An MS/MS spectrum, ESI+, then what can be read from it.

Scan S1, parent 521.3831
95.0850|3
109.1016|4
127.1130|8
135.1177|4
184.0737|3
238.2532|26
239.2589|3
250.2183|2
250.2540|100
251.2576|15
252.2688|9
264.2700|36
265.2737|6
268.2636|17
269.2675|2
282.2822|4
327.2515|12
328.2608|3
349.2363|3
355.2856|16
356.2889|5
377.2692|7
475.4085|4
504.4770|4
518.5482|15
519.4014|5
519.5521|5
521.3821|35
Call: The ion is C29H54NaO6+. This scan alone may not settle the call. Some main peaks are unassigned, so the spectrum may be mixed. Observed at 605 s.

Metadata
Organism or sample type: Homo sapiens
Instrument: maXis
Extract: methanol
Time: time point 1
Treatment: before tooth brushing
Material: saliva
Study: SEED - Saliva Metabolomics
